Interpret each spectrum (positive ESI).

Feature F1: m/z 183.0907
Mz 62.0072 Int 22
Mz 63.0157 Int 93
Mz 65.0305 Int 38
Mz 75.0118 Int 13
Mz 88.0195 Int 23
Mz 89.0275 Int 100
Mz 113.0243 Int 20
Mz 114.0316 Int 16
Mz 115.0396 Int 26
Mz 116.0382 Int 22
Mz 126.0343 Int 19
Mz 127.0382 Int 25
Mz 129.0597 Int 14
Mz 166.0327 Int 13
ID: Ion formula C12H11N2+; adduct and structure open. This scan alone may not settle the call. Much of the strong signal is not assigned to this ion. Eluted at 1.2 min.

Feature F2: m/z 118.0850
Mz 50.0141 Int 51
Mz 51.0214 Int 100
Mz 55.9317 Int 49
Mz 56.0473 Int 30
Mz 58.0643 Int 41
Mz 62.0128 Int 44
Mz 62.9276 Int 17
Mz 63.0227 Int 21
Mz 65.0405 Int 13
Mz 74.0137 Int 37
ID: Ion formula C5H12NO2+; adduct and structure open. This scan alone may not settle the call. Eluted at 1.2 min.

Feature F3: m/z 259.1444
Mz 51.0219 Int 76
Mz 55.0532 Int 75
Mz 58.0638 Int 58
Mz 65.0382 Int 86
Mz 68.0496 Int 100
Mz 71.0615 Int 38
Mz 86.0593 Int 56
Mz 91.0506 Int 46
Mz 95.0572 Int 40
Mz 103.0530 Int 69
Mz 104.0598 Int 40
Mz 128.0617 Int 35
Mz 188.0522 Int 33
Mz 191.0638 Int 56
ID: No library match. Tentative formulas, best first: C15H19N2O2+ (66% of fragment height). Small ions: 86.0593 C4H8NO+, 71.0615 C3H7N2+, 68.0496 C4H6N+, 58.0638 C3H8N+, 55.0532 C4H7+. Eluted at 1.2 min.

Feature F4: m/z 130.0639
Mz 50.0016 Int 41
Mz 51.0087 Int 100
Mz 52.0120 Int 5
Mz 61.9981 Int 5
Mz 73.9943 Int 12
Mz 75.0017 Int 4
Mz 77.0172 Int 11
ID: Likely Quinoline, c1ccc2ncccc2c1 (C9H7N, [M+H]+). Confidence 0.74. Eluted at 1.3 min.
Structure candidates for C9H7N [M+H]+, most likely first: Quinoline, c1ccc2ncccc2c1: 74% | Isoquinoline, c1ccc2cnccc2c1: 6% | something else: 20%
Assigned peaks: 50.0016 C3N+ loss of C6H8

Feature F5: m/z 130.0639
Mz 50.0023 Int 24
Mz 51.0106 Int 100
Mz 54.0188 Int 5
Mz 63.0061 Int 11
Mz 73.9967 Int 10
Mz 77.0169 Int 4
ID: Likely Quinoline, c1ccc2ncccc2c1 (C9H7N, [M+H]+). Confidence 0.74. Eluted at 1.3 min.
Structure candidates for C9H7N [M+H]+, most likely first: Quinoline, c1ccc2ncccc2c1: 74% | Isoquinoline, c1ccc2cnccc2c1: 6% | something else: 20%
Assigned peaks: 50.0023 C3N+ loss of C6H8

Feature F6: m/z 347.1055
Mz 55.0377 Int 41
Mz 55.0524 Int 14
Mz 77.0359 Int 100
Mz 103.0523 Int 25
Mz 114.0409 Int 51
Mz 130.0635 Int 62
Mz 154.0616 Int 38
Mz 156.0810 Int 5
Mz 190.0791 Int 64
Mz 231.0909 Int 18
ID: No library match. Tentative formulas, best first: C17H19N2O4S+ (89% of fragment height). Small ions: 55.0524 C4H7+. Eluted at 1.3 min.

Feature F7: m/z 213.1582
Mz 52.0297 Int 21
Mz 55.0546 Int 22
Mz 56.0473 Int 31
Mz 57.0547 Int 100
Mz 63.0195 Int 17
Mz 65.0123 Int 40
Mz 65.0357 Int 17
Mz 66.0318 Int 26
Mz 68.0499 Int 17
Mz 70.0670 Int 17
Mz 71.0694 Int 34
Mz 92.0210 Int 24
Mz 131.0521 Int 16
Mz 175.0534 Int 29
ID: Ion formula C11H21N2O2+; adduct and structure open. This scan alone may not settle the call. Much of the strong signal is not assigned to this ion. Eluted at 1.3 min.

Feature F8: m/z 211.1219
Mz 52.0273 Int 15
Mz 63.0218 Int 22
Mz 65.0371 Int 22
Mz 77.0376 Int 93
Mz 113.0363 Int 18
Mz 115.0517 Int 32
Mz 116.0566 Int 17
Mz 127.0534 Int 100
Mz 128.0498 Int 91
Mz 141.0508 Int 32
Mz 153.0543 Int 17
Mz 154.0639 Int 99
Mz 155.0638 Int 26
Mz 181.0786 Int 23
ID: C14H15N2+; most likely C14H14N2 as [M+H]+. No structure assigned. This scan alone may not settle the call. Confidence 0.84. Eluted at 1.4 min.
Assigned peaks: 63.0218 C5H3+ | 65.0371 C5H5+ | 77.0376 C6H5+ | 127.0534 C10H7+ loss of C4H8N2 | 128.0498 C9H6N+ loss of C5H9N | 154.0639 C11H8N+ loss of C3H7N

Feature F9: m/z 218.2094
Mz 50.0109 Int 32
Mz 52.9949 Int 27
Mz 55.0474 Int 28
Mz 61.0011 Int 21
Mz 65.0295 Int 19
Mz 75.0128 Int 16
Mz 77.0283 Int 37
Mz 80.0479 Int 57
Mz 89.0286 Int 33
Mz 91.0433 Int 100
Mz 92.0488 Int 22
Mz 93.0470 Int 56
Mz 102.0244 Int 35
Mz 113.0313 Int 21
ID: Tentative composition C12H28NO2+. This scan alone may not settle the call. Much of the strong signal is not assigned to this ion. Eluted at 1.4 min.

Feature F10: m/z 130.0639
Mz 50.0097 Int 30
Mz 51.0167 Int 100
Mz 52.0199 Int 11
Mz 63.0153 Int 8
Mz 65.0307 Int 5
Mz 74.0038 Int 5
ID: Tentative composition C9H8N+. Much of the strong signal is not assigned to this ion. Eluted at 1.5 min.

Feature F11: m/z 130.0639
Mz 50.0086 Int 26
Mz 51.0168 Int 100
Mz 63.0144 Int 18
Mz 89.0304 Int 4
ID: Tentative composition C9H8N+. Much of the strong signal is not assigned to this ion. Eluted at 1.5 min.

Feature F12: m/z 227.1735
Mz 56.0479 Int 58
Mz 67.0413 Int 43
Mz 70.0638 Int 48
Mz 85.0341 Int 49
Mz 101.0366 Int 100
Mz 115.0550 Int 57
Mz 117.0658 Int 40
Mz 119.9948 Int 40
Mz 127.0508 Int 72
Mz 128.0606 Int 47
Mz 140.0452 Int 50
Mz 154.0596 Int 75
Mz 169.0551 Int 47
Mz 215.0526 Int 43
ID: Tentative composition C12H23N2O2+. This scan alone may not settle the call. Eluted at 1.5 min.

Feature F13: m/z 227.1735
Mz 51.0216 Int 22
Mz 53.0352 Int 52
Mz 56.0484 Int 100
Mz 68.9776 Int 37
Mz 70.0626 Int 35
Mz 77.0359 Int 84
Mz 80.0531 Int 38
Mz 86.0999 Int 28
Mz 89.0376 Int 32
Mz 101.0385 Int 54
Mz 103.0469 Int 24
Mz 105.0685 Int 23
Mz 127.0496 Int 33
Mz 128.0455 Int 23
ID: Tentative composition C12H23N2O2+. This scan alone may not settle the call. Confidence 0.71. Eluted at 1.5 min.
Structure candidates for C12H22N2O2 [M+H]+, most likely first: 1-N,2-N-bis(prop-2-enoxy)cyclohexane-1,2-diamine, C=CCONC1CCCCC1NOCC=C: 10% | CC(=NOCC(O)CNC(C)(C)C)C1C=C1 (in silico): 8% | something else: 82%
Assigned peaks: 51.0216 C4H3+ | 56.0484 C3H6N+ | 89.0376 C7H5+ | 101.0385 C8H5+ | 105.0685 C8H9+ | 127.0496 C5H7N2O2+

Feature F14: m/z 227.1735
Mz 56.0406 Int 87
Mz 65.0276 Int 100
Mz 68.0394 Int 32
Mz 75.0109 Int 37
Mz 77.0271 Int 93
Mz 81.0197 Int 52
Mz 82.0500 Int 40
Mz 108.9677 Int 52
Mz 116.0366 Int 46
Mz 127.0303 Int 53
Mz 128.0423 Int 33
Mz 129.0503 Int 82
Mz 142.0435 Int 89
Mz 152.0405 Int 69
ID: Tentative composition C12H23N2O2+. This scan alone may not settle the call. Much of the strong signal is not assigned to this ion. Eluted at 1.5 min.

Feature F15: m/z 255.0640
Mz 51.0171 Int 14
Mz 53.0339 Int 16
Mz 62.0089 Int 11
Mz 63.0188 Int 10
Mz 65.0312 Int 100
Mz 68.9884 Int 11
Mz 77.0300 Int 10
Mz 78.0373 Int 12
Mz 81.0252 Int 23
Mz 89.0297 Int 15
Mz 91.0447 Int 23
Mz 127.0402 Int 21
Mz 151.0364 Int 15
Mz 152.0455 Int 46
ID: Tentative composition C15H11O4+. This scan alone may not settle the call. Much of the strong signal is not assigned to this ion. Eluted at 1.5 min.

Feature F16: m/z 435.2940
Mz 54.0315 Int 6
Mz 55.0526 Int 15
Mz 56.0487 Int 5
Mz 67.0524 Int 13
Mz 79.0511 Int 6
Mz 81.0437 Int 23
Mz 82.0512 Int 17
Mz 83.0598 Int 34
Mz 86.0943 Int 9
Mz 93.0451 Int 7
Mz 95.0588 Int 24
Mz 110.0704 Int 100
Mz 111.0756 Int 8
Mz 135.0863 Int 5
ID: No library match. No formula scored well. Small ions: 56.0487 C3H6N+, 55.0526 C4H7+. Eluted at 1.5 min.

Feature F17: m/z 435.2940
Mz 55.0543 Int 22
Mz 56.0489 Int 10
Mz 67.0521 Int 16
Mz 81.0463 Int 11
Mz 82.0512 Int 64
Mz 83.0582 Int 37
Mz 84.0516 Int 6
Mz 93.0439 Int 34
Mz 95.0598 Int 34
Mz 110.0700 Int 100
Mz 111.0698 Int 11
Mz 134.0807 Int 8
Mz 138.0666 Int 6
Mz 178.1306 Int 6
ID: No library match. No formula scored well. Small ions: 134.0807 C5H12NO3+, 56.0489 C3H6N+, 55.0543 C4H7+. Eluted at 1.5 min.

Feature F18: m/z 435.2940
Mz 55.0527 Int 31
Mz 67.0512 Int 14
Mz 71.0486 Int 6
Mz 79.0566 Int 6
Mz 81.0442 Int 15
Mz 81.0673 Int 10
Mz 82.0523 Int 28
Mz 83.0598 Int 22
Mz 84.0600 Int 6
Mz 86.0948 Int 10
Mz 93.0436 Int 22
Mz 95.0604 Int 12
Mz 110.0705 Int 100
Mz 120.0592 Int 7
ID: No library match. No formula scored well. Small ions: 95.0604 C5H7N2+, 86.0948 C5H12N+, 55.0527 C4H7+. Eluted at 1.6 min.

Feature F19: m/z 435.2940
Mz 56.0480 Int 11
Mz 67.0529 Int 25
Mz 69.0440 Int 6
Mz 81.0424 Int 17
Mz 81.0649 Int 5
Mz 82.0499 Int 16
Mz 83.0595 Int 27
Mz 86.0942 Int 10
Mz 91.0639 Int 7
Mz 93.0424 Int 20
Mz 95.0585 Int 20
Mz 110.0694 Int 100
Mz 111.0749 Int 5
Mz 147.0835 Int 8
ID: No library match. No formula scored well. Small ions: 69.0440 C3H5N2+, 56.0480 C3H6N+. Eluted at 1.6 min.

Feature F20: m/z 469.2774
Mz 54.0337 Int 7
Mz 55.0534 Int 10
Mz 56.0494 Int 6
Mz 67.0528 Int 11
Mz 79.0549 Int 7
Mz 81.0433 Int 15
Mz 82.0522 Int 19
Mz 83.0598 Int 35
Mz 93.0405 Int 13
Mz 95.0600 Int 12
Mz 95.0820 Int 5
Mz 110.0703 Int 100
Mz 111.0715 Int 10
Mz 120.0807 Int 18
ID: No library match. No formula scored well. Small ions: 120.0807 C8H10N+, 79.0549 C6H7+, 56.0494 C3H6N+, 55.0534 C4H7+, 54.0337 C3H4N+. Often a marker: 120.0807 (phenylalanine immonium); isomers are possible. Eluted at 1.6 min.

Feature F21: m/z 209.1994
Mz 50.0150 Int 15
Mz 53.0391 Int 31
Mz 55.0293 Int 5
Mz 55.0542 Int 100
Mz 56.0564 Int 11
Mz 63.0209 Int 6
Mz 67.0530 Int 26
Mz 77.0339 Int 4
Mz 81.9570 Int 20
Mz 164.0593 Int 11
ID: Tentative composition C13H25N2+. Confidence 0.53. Eluted at 1.6 min.
Assigned peaks: 53.0391 C4H5+ | 55.0293 C2H3N2+ | 55.0542 C4H7+ | 67.0530 C5H7+

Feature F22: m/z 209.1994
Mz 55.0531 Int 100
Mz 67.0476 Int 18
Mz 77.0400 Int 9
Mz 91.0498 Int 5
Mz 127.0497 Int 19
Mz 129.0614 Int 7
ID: Ion formula C13H25N2+; adduct and structure open. This scan alone may not settle the call. Confidence 0.96. Eluted at 1.6 min.
Assigned peaks: 55.0531 C4H7+ | 77.0400 C6H5+

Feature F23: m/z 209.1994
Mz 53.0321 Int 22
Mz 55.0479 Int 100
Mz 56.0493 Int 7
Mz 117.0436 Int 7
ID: Tentative composition C13H25N2+. This scan alone may not settle the call. Much of the strong signal is not assigned to this ion. Eluted at 1.6 min.

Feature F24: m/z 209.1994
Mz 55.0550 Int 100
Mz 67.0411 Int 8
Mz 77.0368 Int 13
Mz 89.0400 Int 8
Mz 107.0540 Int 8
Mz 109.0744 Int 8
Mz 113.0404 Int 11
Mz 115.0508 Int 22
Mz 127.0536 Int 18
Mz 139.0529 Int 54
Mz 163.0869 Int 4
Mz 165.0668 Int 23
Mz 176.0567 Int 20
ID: Ion formula C13H25N2+; adduct and structure open. This scan alone may not settle the call. Much of the strong signal is not assigned to this ion. Eluted at 1.6 min.

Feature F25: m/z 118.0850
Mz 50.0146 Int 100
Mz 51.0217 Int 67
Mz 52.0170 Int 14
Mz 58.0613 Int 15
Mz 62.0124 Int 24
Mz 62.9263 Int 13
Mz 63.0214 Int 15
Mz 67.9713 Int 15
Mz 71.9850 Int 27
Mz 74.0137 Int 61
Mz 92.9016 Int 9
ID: Ion formula C5H12NO2+; adduct and structure open. This scan alone may not settle the call. Eluted at 1.7 min.

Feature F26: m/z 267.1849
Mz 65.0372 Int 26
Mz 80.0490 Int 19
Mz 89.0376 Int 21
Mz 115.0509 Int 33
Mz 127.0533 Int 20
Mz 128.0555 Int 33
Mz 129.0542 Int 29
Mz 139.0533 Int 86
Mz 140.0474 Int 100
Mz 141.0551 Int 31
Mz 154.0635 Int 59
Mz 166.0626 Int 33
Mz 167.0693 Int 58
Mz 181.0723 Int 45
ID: Reads as calcium adduct ion (CaC14H29NO+). Confidence 0.55. Eluted at 1.7 min.

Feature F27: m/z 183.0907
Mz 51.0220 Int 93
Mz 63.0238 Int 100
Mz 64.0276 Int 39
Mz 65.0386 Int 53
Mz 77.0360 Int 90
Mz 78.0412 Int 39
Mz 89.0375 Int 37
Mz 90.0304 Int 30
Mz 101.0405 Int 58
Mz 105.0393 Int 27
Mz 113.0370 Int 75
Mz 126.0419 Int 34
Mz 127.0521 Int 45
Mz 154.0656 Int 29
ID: Ion formula C12H11N2+; adduct and structure open. This scan alone may not settle the call. Much of the strong signal is not assigned to this ion. Eluted at 1.8 min.

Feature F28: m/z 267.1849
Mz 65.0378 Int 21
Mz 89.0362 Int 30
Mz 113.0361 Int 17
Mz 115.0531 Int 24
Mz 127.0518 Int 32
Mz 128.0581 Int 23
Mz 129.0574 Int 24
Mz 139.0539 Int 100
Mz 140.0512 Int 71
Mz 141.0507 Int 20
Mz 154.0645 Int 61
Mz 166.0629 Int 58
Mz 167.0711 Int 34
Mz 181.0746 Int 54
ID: Reads as calcium adduct ion (CaC14H29NO+). Confidence 0.55. Eluted at 1.8 min.

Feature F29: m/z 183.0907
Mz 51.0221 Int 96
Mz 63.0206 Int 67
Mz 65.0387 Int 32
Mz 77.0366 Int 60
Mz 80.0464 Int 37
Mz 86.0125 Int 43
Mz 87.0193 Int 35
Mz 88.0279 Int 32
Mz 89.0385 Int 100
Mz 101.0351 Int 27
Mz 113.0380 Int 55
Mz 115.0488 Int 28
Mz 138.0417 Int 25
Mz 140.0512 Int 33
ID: Ion formula C12H11N2+; adduct and structure open. This scan alone may not settle the call. Much of the strong signal is not assigned to this ion. Eluted at 1.8 min.

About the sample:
Organism: Antarctic bacteria
Instrument: Agilent QTOF
Study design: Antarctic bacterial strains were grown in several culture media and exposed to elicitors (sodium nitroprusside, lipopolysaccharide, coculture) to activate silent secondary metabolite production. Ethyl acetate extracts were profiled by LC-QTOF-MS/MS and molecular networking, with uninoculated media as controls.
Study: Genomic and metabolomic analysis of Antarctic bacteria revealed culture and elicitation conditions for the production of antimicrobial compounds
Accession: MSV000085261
